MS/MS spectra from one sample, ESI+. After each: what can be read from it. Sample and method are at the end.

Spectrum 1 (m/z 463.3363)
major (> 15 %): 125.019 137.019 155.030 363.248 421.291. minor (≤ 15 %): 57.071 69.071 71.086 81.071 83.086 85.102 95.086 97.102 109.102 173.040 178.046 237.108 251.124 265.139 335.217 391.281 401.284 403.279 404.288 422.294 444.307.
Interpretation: Mass differences fit C3H6 to 421.291. Small ions: 109.102 C8H13+, 97.102 C7H13+, 95.086 C7H11+, 85.102 C6H13+, 83.086 C6H11+, 81.071 C6H9+, 71.086 C5H11+, 69.071 C5H9+, 57.071 C4H9+. RT = 6.7 min

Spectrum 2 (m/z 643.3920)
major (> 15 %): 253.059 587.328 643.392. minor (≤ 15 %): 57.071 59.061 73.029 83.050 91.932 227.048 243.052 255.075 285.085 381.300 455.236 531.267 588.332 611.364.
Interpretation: Small ions: 73.029 C3H5O2+, 59.061 C2H7N2+, 57.071 C4H9+. RT = 6.6 min

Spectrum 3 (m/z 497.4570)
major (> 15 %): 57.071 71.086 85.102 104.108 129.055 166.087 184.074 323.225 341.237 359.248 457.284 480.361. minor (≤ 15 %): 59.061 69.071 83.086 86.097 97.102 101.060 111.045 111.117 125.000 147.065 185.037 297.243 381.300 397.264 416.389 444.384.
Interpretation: Small ions: 111.117 C8H15+, 104.108 C5H14NO+, 97.102 C7H13+, 86.097 C5H12N+, 85.102 C6H13+, 83.086 C6H11+, 71.086 C5H11+, 69.071 C5H9+, 59.061 C2H7N2+, 57.071 C4H9+. Possible markers: 104.108 (choline). RT = 6.7 min

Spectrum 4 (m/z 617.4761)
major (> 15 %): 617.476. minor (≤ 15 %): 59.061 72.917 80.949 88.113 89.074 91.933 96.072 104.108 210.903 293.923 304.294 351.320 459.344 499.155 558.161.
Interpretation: Best ion formula, uncertain: C36H66NaO6+. A better scan would help confirm this. RT = 6.6 min

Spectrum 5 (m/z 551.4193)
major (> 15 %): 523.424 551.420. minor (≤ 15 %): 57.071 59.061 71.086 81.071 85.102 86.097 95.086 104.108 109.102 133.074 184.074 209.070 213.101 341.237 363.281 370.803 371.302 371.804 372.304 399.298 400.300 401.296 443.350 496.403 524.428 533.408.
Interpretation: Best ion formula, uncertain: C28H60N2O6P+. RT = 6.6 min.
Peak assignments: 551.420: C28H60N2O6P+ precursor; 533.408: C28H58N2O5P+ loss of H2O; 523.424: C27H60N2O5P+ loss of CO; 399.298: C18H44N2O5P+; 363.281: C18H40N2O3P+; 213.101: C6H18N2O4P+; 209.070: C6H14N2O4P+; 109.102: C8H13+; 104.108: C5H14NO+; 95.086: C7H11+; 86.097: C5H12N+; 85.102: C6H13+; 81.071: C6H9+; 71.086: C5H11+; 59.061: C2H7N2+; 57.071: C4H9+
Chance of each structure for C28H59N2O6P [M+H]+: 16% CCCCCCCCCCCCCCCCCC(=O)NCC(COP(=O)([O-])OCC[N+](C)(C)C)OCC; 84% not listed

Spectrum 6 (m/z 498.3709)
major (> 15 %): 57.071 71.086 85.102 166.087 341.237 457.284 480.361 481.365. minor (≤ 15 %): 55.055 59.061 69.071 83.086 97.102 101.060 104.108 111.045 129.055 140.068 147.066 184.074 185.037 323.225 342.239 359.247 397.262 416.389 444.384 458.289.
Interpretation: Mass differences fit H2O to 480.361. Small ions: 104.108 C5H14NO+, 97.102 C7H13+, 85.102 C6H13+, 83.086 C6H11+, 71.086 C5H11+, 69.071 C5H9+, 59.061 C2H7N2+, 57.071 C4H9+. RT = 6.7 min

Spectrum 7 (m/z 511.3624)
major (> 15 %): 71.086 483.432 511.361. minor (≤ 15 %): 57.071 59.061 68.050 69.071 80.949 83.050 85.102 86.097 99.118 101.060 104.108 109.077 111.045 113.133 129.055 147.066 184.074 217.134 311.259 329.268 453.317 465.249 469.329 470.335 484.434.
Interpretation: Small ions: 113.133 C8H17+, 109.077 C6H9N2+, 104.108 C5H14NO+, 99.118 C7H15+, 86.097 C5H12N+, 85.102 C6H13+, 71.086 C5H11+, 69.071 C5H9+, 68.050 C4H6N+, 59.061 C2H7N2+, 57.071 C4H9+. Possible markers: 104.108 (choline). RT = 6.6 min

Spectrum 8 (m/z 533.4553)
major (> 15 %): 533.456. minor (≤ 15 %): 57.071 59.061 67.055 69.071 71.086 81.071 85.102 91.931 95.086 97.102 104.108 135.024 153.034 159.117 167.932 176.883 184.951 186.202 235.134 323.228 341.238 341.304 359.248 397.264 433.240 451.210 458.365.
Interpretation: Composition C32H62NaO4+; not identified further. Another ion of the same compound would help confirm this. RT = 6.7 min

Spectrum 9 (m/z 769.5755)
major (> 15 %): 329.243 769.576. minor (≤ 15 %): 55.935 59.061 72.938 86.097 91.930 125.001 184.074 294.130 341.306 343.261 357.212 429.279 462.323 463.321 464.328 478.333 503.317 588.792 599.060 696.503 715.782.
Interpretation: Small ions: 86.097 C5H12N+, 59.061 C2H7N2+. RT = 6.6 min

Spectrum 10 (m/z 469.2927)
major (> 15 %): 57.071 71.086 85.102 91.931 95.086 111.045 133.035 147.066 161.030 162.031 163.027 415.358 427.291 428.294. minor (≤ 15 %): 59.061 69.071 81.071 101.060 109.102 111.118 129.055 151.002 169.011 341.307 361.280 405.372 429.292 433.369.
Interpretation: Composition C24H46KO6+; not identified further. Another ion of the same compound would help confirm this. RT = 6.7 min

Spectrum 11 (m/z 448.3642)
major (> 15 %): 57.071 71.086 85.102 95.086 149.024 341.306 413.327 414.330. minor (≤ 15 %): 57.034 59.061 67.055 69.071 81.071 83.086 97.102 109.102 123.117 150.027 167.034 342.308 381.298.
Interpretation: Best ion formula, uncertain: C24H50NO6+. RT = 6.7 min.
Peak assignments: 413.327: C24H45O5+ loss of H2O + NH3; 341.306: C21H41O3+; 123.117: C9H15+; 109.102: C8H13+; 97.102: C7H13+; 95.086: C7H11+; 85.102: C6H13+; 83.086: C6H11+; 81.071: C6H9+; 71.086: C5H11+; 69.071: C5H9+; 67.055: C5H7+; 57.071: C4H9+; 57.034: C3H5O+

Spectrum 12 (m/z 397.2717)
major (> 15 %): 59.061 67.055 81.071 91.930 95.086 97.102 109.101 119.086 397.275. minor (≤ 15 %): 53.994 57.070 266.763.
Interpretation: Composition C21H42KO4+; not identified further. Another ion of the same compound would help confirm this. RT = 6.7 min

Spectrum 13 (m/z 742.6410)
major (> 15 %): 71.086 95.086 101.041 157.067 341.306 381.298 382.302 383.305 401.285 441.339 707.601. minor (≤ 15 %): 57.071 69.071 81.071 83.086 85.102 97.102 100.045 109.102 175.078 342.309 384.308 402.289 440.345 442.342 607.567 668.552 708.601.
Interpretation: Small ions: 109.102 C8H13+, 97.102 C7H13+, 95.086 C7H11+, 85.102 C6H13+, 83.086 C6H11+, 81.071 C6H9+, 71.086 C5H11+, 69.071 C5H9+, 57.071 C4H9+. RT = 6.7 min

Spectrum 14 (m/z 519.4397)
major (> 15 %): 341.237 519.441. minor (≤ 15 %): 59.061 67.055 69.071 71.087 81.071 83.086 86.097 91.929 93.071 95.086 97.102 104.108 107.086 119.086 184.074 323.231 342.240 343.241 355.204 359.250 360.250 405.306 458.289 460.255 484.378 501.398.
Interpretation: Small ions: 119.086 C9H11+, 107.086 C8H11+, 104.108 C5H14NO+, 97.102 C7H13+, 95.086 C7H11+, 93.071 C7H9+, 86.097 C5H12N+, 83.086 C6H11+, 81.071 C6H9+, 71.087 C5H11+, 69.071 C5H9+, 67.055 C5H7+, 59.061 C2H7N2+. Possible markers: 104.108 (choline). RT = 6.6 min

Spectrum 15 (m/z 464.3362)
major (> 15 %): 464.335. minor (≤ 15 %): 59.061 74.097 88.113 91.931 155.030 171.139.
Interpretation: Small ions: 88.113 C5H14N+, 74.097 C4H12N+, 59.061 C2H7N2+. RT = 6.6 min

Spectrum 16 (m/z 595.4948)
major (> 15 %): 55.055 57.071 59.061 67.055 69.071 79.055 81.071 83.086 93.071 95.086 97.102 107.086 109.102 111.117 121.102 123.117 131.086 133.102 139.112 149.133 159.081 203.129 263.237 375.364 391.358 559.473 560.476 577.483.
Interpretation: Best ion formula, uncertain: C36H67O6+. RT = 6.6 min.
Peak assignments: 577.483: C36H65O5+ loss of H2O; 559.473: C36H63O4+ loss of 2 H2O; 391.358: C26H47O2+; 375.364: C26H47O+; 263.237: C18H31O+; 203.129: C10H19O4+; 159.081: C11H11O+; 149.133: C11H17+; 139.112: C9H15O+; 133.102: C10H13+; 131.086: C10H11+; 123.117: C9H15+; 121.102: C9H13+; 111.117: C8H15+; 109.102: C8H13+; 107.086: C8H11+; 97.102: C7H13+; 95.086: C7H11+; 93.071: C7H9+; 83.086: C6H11+; 81.071: C6H9+; 79.055: C6H7+; 69.071: C5H9+; 67.055: C5H7+; 57.071: C4H9+; 55.055: C4H7+

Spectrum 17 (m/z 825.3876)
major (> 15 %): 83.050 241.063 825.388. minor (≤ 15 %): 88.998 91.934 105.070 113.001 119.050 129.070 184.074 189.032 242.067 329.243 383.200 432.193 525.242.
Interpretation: Small ions: 129.070 C10H9+, 105.070 C8H9+. RT = 6.6 min

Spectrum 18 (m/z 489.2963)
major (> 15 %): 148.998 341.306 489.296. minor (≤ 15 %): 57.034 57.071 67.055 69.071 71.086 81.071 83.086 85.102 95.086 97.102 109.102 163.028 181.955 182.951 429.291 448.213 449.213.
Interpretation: Ion C23H47NaO7P+, likely [M+Na]+ of C23H47O7P; structure open. Likely class: Glycerophospholipids. RT = 6.6 min.
Peak assignments: 489.296: C23H47NaO7P+ precursor; 341.306: C21H41O3+; 148.998: C2H7NaO4P+; 109.102: C8H13+; 97.102: C7H13+; 95.086: C7H11+; 85.102: C6H13+; 83.086: C6H11+; 81.071: C6H9+; 71.086: C5H11+; 69.071: C5H9+; 67.055: C5H7+; 57.071: C4H9+; 57.034: C3H5O+
Chance of each structure for C23H47O7P [M+Na]+: 13% CCCCCCCCCCCCCCCCCC(=O)OCC(O)COP(=O)(OC)OC (in silico); 7% CCCCCCCCCCCCCCCCCC(=O)OCC(O)COP(=O)(O)OCC (in silico); 80% not listed

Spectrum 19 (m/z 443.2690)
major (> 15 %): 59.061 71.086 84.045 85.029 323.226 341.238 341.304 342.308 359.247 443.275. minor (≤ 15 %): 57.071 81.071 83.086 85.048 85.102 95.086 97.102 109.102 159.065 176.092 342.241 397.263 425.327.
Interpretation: Small ions: 95.086 C7H11+, 85.102 C6H13+, 85.029 C4H5O2+, 84.045 C4H6NO+, 81.071 C6H9+, 71.086 C5H11+, 59.061 C2H7N2+, 57.071 C4H9+. Possible markers: 84.045 (glutamate or glutamine fragment). Ranked ion formulas (unconfirmed): C21H39N4O4S+ (91% of fragment height). RT = 6.6 min

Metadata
Organism: Homo sapiens
Acquired on: Q-Exactive
Preparation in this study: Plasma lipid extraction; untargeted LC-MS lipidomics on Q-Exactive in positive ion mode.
Material: plasma
Clinical group: normal control
Method: positive mode LC-MS, Q-Exactive
Data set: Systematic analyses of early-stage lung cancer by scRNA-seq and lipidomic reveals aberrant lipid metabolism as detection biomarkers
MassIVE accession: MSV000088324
